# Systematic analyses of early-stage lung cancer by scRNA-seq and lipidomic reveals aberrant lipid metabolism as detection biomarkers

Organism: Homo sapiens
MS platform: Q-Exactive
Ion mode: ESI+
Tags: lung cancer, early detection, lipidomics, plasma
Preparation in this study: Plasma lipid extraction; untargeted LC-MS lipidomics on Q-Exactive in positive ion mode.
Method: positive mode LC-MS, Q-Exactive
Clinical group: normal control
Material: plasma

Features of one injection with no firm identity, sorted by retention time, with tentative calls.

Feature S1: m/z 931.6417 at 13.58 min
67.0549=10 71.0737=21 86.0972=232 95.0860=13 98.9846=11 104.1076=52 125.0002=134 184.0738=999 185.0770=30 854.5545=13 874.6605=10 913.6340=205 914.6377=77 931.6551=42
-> Precursor loses H2O to 913.6340. Fragments with one fitting formula: 104.1076 C5H14NO+, 86.0972 C5H12N+.

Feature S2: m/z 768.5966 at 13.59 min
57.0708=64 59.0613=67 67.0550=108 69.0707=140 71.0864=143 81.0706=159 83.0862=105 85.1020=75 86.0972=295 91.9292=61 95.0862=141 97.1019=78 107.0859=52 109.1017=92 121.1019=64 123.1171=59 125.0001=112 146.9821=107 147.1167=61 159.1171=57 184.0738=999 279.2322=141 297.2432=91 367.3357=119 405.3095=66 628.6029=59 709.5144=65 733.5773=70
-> Ion formula probably C44H83NO7P+. This scan alone may not settle the call. Confidence 0.69.

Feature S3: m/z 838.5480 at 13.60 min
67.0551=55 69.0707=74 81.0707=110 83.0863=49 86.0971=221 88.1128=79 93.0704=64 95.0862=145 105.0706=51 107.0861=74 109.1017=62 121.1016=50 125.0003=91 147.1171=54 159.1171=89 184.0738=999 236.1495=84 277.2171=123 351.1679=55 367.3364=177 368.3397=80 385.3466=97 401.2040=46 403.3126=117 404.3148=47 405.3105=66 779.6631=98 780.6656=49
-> Fragments with one fitting formula: 159.1171 C12H15+, 95.0862 C7H11+, 88.1128 C5H14N+, 86.0971 C5H12N+, 81.0707 C6H9+.

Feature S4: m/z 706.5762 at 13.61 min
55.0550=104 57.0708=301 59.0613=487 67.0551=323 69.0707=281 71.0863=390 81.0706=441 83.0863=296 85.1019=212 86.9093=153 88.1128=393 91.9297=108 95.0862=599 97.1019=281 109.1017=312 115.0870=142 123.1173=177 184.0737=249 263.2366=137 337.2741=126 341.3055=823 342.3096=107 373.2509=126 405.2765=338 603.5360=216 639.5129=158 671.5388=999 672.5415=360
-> Precursor loses H2O + NH3 to 671.5388. Fragments with one fitting formula: 95.0862 C7H11+, 88.1128 C5H14N+, 81.0706 C6H9+, 71.0863 C5H11+, 59.0613 C2H7N2+.

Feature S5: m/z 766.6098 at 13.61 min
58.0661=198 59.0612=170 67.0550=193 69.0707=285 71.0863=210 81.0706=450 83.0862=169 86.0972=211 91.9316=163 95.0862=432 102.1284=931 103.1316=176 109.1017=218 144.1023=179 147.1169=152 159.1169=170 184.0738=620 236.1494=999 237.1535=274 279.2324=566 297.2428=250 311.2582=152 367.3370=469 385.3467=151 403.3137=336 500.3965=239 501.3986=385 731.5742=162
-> Precursor loses H2O + NH3 to 731.5742. Fragments with one fitting formula: 109.1017 C8H13+, 102.1284 C6H16N+, 95.0862 C7H11+, 81.0706 C6H9+, 69.0707 C5H9+.

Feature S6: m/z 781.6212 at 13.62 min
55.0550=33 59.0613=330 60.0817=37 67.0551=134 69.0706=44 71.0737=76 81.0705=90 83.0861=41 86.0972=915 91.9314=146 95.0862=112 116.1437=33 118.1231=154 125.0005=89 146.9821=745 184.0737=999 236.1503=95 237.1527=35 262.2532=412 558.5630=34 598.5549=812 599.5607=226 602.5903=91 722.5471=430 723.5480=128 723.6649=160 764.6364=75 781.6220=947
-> Ion formula probably C43H87N2NaO6P+. Confidence 0.75.

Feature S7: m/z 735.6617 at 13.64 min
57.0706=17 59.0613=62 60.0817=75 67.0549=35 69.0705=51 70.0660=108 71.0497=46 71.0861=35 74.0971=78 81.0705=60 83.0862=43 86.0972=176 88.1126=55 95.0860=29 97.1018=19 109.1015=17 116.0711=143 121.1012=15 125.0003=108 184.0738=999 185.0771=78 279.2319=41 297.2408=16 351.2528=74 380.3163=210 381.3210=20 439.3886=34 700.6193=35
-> Fragments with one fitting formula: 116.0711 C5H10NO2+, 86.0972 C5H12N+, 74.0971 C4H12N+, 70.0660 C4H8N+, 60.0817 C3H10N+.

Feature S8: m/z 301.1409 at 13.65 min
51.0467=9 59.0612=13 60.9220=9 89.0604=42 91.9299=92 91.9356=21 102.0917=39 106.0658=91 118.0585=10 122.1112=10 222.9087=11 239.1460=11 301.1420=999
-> Fragments with one fitting formula: 106.0658 C7H8N+, 89.0604 C4H9O2+, 59.0612 C2H7N2+.
